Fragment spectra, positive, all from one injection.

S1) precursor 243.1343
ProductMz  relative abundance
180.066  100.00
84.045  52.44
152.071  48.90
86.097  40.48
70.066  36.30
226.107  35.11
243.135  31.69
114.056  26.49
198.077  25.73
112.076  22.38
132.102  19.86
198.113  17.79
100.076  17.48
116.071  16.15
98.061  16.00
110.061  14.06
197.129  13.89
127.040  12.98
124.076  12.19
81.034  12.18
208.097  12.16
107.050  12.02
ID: C11H19N2O4+; most likely C11H18N2O4 as [M+H]+. No structure assigned. Eluted at 3.2 min.
Peak assignments: m/z 70.066 C4H8N+; m/z 81.034 C5H5O+; m/z 84.045 C4H6NO+; m/z 86.097 C5H12N+; m/z 98.061 C5H8NO+; m/z 100.076 C5H10NO+; m/z 107.050 C7H7O+; m/z 110.061 C6H8NO+; m/z 112.076 C6H10NO+; m/z 114.056 C5H8NO2+; m/z 116.071 C5H10NO2+; m/z 124.076 C7H10NO+; m/z 127.040 C6H7O3+; m/z 132.102 C6H14NO2+; m/z 152.071 C8H10NO2+ (loss of C3H9NO2); m/z 180.066 C9H10NO3+ (loss of C2H9NO); m/z 197.129 C10H17N2O2+ (loss of CH2O2); m/z 198.077 C9H12NO4+ (loss of C2H7N); m/z 198.113 C10H16NO3+ (loss of CH3NO); m/z 208.097 C11H14NO3+ (loss of H2O + NH3); m/z 243.135 C11H19N2O4+ (precursor)

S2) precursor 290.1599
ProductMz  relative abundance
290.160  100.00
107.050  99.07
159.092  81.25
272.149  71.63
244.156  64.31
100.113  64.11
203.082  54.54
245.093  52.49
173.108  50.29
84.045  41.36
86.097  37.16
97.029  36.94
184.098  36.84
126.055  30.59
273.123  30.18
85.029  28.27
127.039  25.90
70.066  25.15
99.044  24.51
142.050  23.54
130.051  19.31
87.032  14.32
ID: Best ion formula, uncertain: C13H24NO6+. Eluted at 3.4 min.
Peak assignments: m/z 70.066 C4H8N+; m/z 84.045 C4H6NO+; m/z 85.029 C4H5O2+; m/z 86.097 C5H12N+; m/z 97.029 C5H5O2+; m/z 99.044 C5H7O2+; m/z 100.113 C6H14N+; m/z 107.050 C7H7O+; m/z 126.055 C6H8NO2+; m/z 127.039 C6H7O3+; m/z 130.051 C5H8NO3+; m/z 142.050 C6H8NO3+; m/z 184.098 C9H14NO3+; m/z 244.156 C12H22NO4+ (loss of CH2O2); m/z 290.160 C13H24NO6+ (precursor)

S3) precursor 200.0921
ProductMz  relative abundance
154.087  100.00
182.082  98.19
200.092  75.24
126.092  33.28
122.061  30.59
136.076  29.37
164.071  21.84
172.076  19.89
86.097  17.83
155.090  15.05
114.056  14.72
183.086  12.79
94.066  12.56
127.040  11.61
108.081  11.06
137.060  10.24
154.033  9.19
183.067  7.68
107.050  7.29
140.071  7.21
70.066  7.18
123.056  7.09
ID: Ion formula C9H14NO4+; adduct and structure open. This scan alone may not settle the call. Eluted at 2.9 min.
Peak assignments: m/z 70.066 C4H8N+; m/z 86.097 C5H12N+; m/z 94.066 C6H8N+; m/z 107.050 C7H7O+ (loss of C2H7NO3); m/z 108.081 C7H10N+ (loss of C2H4O4); m/z 114.056 C5H8NO2+ (loss of C4H6O2); m/z 122.061 C7H8NO+ (loss of C2H6O3); m/z 126.092 C7H12NO+ (loss of C2H2O3); m/z 127.040 C6H7O3+ (loss of C3H7NO); m/z 136.076 C8H10NO+ (loss of CH2O2 + H2O); m/z 137.060 C8H9O2+ (loss of CH5NO2); m/z 140.071 C7H10NO2+ (loss of C2H4O2); m/z 154.087 C8H12NO2+ (loss of CH2O2); m/z 164.071 C9H10NO2+ (loss of 2 H2O); m/z 182.082 C9H12NO3+ (loss of H2O); m/z 183.067 C9H11O4+ (loss of NH3); m/z 200.092 C9H14NO4+ (precursor)

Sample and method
Source: Cyrtopodium glutiniferum
Mass spectrometer: Q Exactive Plus
Study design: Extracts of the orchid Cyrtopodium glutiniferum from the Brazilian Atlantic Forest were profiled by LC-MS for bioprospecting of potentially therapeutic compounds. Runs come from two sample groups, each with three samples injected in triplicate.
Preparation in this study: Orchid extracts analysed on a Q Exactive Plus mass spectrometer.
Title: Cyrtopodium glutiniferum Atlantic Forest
